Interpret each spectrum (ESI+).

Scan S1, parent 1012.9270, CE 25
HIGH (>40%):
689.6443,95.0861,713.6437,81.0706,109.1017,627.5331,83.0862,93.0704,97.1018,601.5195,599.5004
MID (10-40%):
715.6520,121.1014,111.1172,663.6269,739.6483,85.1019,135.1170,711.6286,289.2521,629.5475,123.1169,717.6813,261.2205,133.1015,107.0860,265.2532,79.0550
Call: Ion formula C65H122NO6+; adduct and structure open. Class: Glycerolipids. It comes off at 1043 s.
Fragment ions: 717.6813: C47H89O4+; 715.6520: C46H85NO4+•; 265.2532: C18H33O+; 135.1170: C10H15+; 133.1015: C10H13+; 123.1169: C9H15+; 121.1014: C9H13+; 111.1172: C8H15+; 109.1017: C8H13+; 107.0860: C8H11+; 97.1018: C7H13+; 95.0861: C7H11+; 93.0704: C7H9+; 85.1019: C6H13+; 83.0862: C6H11+; 81.0706: C6H9+; 79.0550: C6H7+

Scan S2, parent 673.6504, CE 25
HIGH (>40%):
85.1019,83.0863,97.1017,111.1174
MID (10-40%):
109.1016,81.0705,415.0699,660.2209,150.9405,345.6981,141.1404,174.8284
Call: Formula candidates: C45H85O3+ (62% of fragment height). If right, neutral C45H84O3, [M+H]+. Assuming C45H85O3+: peaks explained: 111.1174 C8H15+, 109.1016 C8H13+, 97.1017 C7H13+, 85.1019 C6H13+, 83.0863 C6H11+, 81.0705 C6H9+. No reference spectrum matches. It comes off at 1056 s.

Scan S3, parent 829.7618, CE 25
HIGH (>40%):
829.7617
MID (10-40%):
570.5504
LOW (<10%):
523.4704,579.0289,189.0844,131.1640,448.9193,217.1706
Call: Ion formula C52H102NaO5+; adduct and structure open. Another ion of the same compound would help confirm this. It comes off at 1029 s.

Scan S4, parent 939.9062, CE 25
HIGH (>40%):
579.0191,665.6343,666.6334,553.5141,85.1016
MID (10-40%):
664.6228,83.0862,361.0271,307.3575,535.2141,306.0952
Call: Ion formula C58H119N2O6+; adduct and structure open. Another ion of the same compound would help confirm this. It comes off at 1053 s.

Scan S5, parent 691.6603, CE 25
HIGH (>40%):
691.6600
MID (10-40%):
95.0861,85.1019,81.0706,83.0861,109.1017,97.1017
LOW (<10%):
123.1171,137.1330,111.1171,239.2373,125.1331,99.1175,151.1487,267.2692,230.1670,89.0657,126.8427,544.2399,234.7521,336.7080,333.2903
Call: Formula candidates: C45H87O4+ (85% of fragment height). If right, neutral C45H86O4, [M+H]+. Assuming C45H87O4+: fragments: 267.2692 C18H35O+, 239.2373 C16H31O+, 151.1487 C11H19+, 137.1330 C10H17+, 125.1331 C9H17+, 123.1171 C9H15+, 111.1171 C8H15+, 109.1017 C8H13+, 99.1175 C7H15+, 97.1017 C7H13+, 95.0861 C7H11+, 85.1019 C6H13+, 83.0861 C6H11+, 81.0706 C6H9+. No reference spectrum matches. It comes off at 1061 s.

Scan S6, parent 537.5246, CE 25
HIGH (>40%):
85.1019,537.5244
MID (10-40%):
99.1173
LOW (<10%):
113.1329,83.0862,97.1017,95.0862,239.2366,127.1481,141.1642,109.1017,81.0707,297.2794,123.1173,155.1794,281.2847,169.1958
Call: Formula candidates: C35H69O3+ (87% of fragment height). If right, neutral C35H68O3, [M+H]+. Assuming C35H69O3+: main product ions: 113.1329 C8H17+, 99.1173 C7H15+, 97.1017 C7H13+, 95.0862 C7H11+, 85.1019 C6H13+, 83.0862 C6H11+. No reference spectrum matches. It comes off at 1019 s.

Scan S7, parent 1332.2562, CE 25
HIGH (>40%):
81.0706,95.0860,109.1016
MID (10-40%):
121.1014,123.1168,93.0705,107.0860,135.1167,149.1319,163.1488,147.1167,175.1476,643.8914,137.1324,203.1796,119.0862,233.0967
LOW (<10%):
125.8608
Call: By mass alone: 163.1488 C12H19+, 121.1014 C9H13+, 119.0862 C9H11+, 109.1016 C8H13+, 107.0860 C8H11+, 95.0860 C7H11+, 93.0705 C7H9+, 81.0706 C6H9+. No formula scored well. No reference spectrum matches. It comes off at 1080 s.

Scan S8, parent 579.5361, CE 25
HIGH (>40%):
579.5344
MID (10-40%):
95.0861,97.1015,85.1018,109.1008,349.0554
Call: Best ion formula, uncertain: C37H71O4+. It comes off at 1126 s.
Fragment ions: 579.5344: C37H71O4+ (precursor); 109.1008: C8H13+; 97.1015: C7H13+; 95.0861: C7H11+; 85.1018: C6H13+

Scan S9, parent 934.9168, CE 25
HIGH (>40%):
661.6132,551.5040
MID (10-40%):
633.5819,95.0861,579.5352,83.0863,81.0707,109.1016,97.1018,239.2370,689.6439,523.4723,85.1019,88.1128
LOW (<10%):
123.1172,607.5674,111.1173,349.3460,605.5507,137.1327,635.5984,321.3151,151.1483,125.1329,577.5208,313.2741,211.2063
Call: Best ion formula, uncertain: C60H120NO5+. This scan alone may not settle the call. It comes off at 1036 s.

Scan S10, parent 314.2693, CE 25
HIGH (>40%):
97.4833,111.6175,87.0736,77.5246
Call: Ion formula C18H36NO3+; adduct and structure open. Another ion of the same compound would help confirm this. Some main peaks are unassigned, so the spectrum may be mixed. It comes off at 1295 s.

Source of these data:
MS platform: Thermo Q Exactive Orbitrap
Run details: method: positive ion mode; run type: pooled QC; sample source: Renal cancer cells (RCC4) Factor Value[Ion; chromatography: Reversed phase; ACQUITY UPLC CSH C18 (150 x 2.1mm,1.7um); material: Renal cancer cells (RCC4)
Data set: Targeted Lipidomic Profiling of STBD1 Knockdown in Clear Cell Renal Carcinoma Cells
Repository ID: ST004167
